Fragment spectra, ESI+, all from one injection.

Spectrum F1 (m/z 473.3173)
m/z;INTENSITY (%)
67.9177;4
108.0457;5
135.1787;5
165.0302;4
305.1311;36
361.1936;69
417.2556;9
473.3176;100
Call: C29H46O3P+; most likely C29H45O3P as [M+H]+. No structure assigned. Likely class: Benzene and substituted derivatives. Eluted at 14.7 min.
Peaks: 473.3176 C29H46O3P+ precursor; 417.2556 C25H38O3P+ (C4H8 lost); 361.1936 C21H30O3P+ (C8H16 lost); 305.1311 C17H22O3P+ (C12H24 lost)
Chance of each structure for C29H45O3P [M+H]+: CC(C)(C)c1ccc(OP(C)(=O)Oc2ccc(C(C)(C)C)cc2C(C)(C)C)c(C(C)(C)C)c1 0.25; bis(2,4-ditert-butylphenyl) methyl phosphite, COP(Oc1ccc(C(C)(C)C)cc1C(C)(C)C)Oc1ccc(C(C)(C)C)cc1C(C)(C)C 0.14; Cc1cc(C(C)(C)C)c(OP(O)Oc2ccc(C(C)(C)C)cc2C(C)(C)C)c(C(C)(C)C)c1 0.11; none of these 0.50

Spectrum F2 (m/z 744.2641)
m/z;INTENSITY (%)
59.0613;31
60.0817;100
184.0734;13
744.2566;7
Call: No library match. No confident formula. Small ions: 60.0817 C3H10N+, 59.0613 C2H7N2+. Eluted at 14.7 min.

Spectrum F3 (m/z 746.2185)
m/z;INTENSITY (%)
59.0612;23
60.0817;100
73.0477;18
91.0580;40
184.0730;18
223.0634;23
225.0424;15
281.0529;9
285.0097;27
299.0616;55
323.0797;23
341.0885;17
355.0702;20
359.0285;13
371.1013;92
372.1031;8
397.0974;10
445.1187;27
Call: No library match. No confident formula. Small ions: 60.0817 C3H10N+, 59.0612 C2H7N2+. Eluted at 14.7 min.

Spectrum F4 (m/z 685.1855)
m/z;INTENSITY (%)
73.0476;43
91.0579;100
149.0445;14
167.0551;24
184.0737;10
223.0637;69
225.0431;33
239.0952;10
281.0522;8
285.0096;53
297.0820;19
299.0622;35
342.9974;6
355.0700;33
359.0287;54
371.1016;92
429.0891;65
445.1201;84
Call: Likely siloxane background ion. This scan alone may not settle the call. Eluted at 14.7 min.

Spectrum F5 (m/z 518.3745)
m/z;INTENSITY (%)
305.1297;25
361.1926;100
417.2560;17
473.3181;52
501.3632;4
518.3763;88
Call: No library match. Candidate ion formulas, none certain: C33H48N3O2+ (score 0.13, explains 81%). Losses from the precursor: C2H7N to 473.3181. Eluted at 14.7 min.

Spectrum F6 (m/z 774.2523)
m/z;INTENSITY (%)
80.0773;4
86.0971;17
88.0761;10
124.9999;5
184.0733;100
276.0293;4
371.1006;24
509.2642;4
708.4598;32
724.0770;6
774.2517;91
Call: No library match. No confident formula. Small ions: 88.0761 C4H10NO+, 86.0971 C5H12N+. Eluted at 14.7 min.

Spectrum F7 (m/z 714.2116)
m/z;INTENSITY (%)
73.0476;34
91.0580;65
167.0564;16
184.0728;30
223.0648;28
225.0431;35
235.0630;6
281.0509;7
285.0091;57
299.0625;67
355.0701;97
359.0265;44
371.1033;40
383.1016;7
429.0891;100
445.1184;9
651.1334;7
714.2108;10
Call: Likely siloxane background ion. Eluted at 14.7 min.

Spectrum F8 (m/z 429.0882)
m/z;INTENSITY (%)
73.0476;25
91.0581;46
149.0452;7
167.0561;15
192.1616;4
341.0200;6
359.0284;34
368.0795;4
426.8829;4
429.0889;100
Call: Likely siloxane background ion. Eluted at 14.7 min.

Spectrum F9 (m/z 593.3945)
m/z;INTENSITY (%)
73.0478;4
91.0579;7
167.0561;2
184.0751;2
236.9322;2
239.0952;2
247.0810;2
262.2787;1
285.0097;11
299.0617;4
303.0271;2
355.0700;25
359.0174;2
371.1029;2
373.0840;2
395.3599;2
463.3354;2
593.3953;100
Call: Ion formula probably C31H58N2NaO5S+. Another ion of the same compound would help confirm this. Eluted at 14.7 min.

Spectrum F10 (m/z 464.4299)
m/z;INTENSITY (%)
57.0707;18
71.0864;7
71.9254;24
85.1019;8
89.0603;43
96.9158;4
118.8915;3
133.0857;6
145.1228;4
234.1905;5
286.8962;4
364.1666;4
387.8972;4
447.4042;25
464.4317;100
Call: Tentatively 2-[2-[2-(2-octadecoxyethoxy)ethoxy]ethoxy]ethanol, CCCCCCCCCCCCCCCCCCOCCOCCOCCOCCO or a related isomer (C26H54O5, [M+NH4]+). Likely class: Organooxygen compounds. Eluted at 14.7 min.
Peaks: 464.4317 C26H58NO5+ precursor; 145.1228 C8H17O2+; 85.1019 C6H13+; 71.0864 C5H11+; 57.0707 C4H9+
Chance of each structure for C26H54O5 [M+NH4]+: 2-[2-[2-(2-octadecoxyethoxy)ethoxy]ethoxy]ethanol, CCCCCCCCCCCCCCCCCCOCCOCCOCCOCCO 0.61; none of these 0.39

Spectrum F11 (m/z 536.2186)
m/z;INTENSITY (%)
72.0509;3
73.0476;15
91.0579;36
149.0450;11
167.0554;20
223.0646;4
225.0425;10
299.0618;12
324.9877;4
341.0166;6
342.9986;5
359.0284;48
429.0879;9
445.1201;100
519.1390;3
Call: Likely siloxane background ion. This scan alone may not settle the call. Eluted at 14.7 min.

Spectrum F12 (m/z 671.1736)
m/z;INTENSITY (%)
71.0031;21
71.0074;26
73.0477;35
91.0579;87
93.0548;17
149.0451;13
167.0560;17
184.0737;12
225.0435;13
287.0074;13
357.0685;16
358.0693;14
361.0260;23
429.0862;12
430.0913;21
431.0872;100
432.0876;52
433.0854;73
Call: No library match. No confident formula. Small ions: 149.0451 C5H9O5+, 93.0548 C3H9O3+. Eluted at 14.7 min.

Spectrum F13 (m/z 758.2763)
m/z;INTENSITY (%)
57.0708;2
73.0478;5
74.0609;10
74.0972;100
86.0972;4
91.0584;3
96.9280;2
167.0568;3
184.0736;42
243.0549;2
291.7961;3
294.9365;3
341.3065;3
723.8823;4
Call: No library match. No confident formula. Small ions: 74.0972 C4H12N+, 74.0609 C3H8NO+. Eluted at 14.8 min.

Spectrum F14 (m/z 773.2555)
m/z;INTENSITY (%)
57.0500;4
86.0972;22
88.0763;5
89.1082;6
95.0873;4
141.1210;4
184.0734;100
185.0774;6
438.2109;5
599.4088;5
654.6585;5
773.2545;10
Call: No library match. No confident formula. Small ions: 89.1082 C4H13N2+, 88.0763 C4H10NO+, 86.0972 C5H12N+. Eluted at 14.8 min.

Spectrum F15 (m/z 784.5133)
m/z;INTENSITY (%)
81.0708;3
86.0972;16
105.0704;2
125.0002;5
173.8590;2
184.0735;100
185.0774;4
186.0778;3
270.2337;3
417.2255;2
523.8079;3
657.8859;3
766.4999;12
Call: A weak lead: PC 34:5;O2, C42H74NO10P, [M+H]+. Eluted at 14.8 min.
Peaks: 125.0002 C2H6O4P+; 86.0972 C5H12N+

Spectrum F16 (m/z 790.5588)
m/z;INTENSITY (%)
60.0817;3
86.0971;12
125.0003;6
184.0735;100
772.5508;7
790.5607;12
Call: A weak lead: PC 34:2;O2, C42H80NO10P, [M+H]+. Eluted at 14.8 min.
Peaks: 790.5607 C42H81NO10P+ precursor; 772.5508 C42H79NO9P+ (H2O lost); 125.0003 C2H6O4P+; 86.0971 C5H12N+

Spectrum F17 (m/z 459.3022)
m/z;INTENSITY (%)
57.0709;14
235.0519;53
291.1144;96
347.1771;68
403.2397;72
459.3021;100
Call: C28H44O3P+; most likely C28H43O3P as [M+H]+. No structure assigned. Likely class: Benzene and substituted derivatives. Eluted at 14.8 min.
Peaks: 459.3021 C28H44O3P+ precursor; 403.2397 C24H36O3P+ (C4H8 lost); 347.1771 C20H28O3P+ (C8H16 lost); 291.1144 C16H20O3P+ (C12H24 lost); 235.0519 C12H12O3P+; 57.0709 C4H9+
Chance of each structure for C28H43O3P [M+H]+: bis(2,4-ditert-butylphenyl) hydrogen phosphite, CC(C)(C)c1ccc(OP(O)Oc2ccc(C(C)(C)C)cc2C(C)(C)C)c(C(C)(C)C)c1 0.49; bis(3,5-ditert-butylphenyl) hydrogen phosphite, CC(C)(C)c1cc(OP(O)Oc2cc(C(C)(C)C)cc(C(C)(C)C)c2)cc(C(C)(C)C)c1 0.03; bis(3,4-ditert-butylphenyl) hydrogen phosphite, CC(C)(C)c1ccc(OP(O)Oc2ccc(C(C)(C)C)c(C(C)(C)C)c2)cc1C(C)(C)C 0.03; none of these 0.45

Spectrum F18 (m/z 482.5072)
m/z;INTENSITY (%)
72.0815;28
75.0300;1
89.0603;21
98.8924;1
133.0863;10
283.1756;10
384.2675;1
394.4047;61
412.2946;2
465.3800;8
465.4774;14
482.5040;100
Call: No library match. No confident formula. Small ions: 133.0863 C6H13O3+, 89.0603 C4H9O2+, 72.0815 C4H10N+. Possible markers: 133.0863 (polyethylene glycol unit), 89.0603 (polyethylene glycol unit). Eluted at 14.9 min.

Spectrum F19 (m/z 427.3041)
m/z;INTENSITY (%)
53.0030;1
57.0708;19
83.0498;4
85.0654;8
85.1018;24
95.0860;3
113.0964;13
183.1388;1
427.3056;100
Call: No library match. Candidate ion formulas, none certain: C24H43O6+ (score 0.64, explains 100%). If right, neutral C24H42O6, [M+H]+. Under C24H43O6+: fragments: 113.0964 C7H13O+, 95.0860 C7H11+, 85.1018 C6H13+, 85.0654 C5H9O+, 83.0498 C5H7O+, 57.0708 C4H9+. Eluted at 14.9 min.

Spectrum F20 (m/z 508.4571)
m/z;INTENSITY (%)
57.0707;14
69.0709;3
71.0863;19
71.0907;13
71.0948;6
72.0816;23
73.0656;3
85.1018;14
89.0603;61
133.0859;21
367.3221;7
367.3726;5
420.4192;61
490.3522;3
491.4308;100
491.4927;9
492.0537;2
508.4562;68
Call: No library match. No confident formula. Small ions: 89.0603 C4H9O2+, 85.1018 C6H13+, 72.0816 C4H10N+, 71.0863 C5H11+, 57.0707 C4H9+. Possible markers: 89.0603 (polyethylene glycol unit). Eluted at 14.9 min.

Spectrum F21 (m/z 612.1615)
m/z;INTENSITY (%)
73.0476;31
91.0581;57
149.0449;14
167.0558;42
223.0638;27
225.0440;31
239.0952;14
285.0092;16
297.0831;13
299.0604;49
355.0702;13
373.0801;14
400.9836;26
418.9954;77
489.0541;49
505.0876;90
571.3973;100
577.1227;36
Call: Likely siloxane background ion. This scan alone may not settle the call. Eluted at 14.9 min.

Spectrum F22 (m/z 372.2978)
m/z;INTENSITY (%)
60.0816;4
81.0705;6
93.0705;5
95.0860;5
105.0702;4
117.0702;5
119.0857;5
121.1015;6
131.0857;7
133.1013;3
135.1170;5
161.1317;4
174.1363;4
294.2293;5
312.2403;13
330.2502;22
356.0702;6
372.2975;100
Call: Ion formula C25H39O2+; adduct and structure open. What was isolated is the M+1 isotope of that ion. Eluted at 14.9 min.

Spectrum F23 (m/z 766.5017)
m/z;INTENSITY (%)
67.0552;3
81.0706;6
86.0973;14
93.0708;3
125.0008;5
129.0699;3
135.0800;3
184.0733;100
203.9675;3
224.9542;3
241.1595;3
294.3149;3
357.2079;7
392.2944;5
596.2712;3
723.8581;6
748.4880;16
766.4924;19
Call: A weak lead: PC 34:6;O, C42H72NO9P, [M+H]+. Eluted at 15.0 min.
Peaks: 392.2944 C20H43NO4P+; 357.2079 C22H29O4+; 125.0008 C2H6O4P+; 86.0973 C5H12N+; 81.0706 C6H9+

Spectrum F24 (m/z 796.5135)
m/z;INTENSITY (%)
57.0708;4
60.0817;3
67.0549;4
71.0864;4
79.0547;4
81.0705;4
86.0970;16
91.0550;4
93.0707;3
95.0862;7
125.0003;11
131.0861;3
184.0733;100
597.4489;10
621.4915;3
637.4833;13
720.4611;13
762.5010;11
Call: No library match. No confident formula. Small ions: 95.0862 C7H11+, 86.0970 C5H12N+. Eluted at 15.0 min.

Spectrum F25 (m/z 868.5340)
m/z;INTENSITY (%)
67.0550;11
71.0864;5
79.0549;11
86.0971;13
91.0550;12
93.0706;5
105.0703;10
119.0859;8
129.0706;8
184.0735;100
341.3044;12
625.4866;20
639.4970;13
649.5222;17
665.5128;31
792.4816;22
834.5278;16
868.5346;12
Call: C46H79NO12P+; most likely C46H78NO12P as [M+H]+. No structure assigned. Likely class: Glycerophospholipids. Eluted at 15.0 min.
Peaks: 868.5346 C46H79NO12P+ precursor; 792.4816 C43H71NO10P+ (C3H8O2 lost); 665.5128 C36H74O8P+; 649.5222 C43H69O4+; 639.4970 C34H72O8P+; 625.4866 C40H65O5+; 129.0706 C10H9+; 119.0859 C9H11+; 105.0703 C8H9+; 93.0706 C7H9+; 91.0550 C7H7+; 86.0971 C5H12N+; 79.0549 C6H7+; 71.0864 C5H11+; 67.0550 C5H7+
Chance of each structure for C46H78NO12P [M+H]+: CCCCCC(O)C=CC1C(=O)CC(O)C1CC=CCCCC(=O)OC(COC(=O)CCCCCCCCc1oc(CCC)c(C)c1C)COP(=O)([O-])OCC[N+](C)(C)C 0.09; CCCCCC(O)C=CC1C(=O)CC(O)C1CC=CCCCC(=O)OCC(COP(=O)([O-])OCC[N+](C)(C)C)OC(=O)CCCCCCCCc1oc(CCC)c(C)c1C 0.08; CCCCCC(O)C=CC1C(O)CC(=O)C1CC=CCCCC(=O)OCC(COP(=O)([O-])OCC[N+](C)(C)C)OC(=O)CCCCCCCCc1oc(CCC)c(C)c1C 0.03; none of these 0.80

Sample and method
Species: Mus musculus
Mass spectrometer: Q Exactive
This injection: material: whole brain; method: reverse phase LC, Q Exactive, positive mode; extract: chloroform lipid extract, 3x diluted; genotype: wild type
Data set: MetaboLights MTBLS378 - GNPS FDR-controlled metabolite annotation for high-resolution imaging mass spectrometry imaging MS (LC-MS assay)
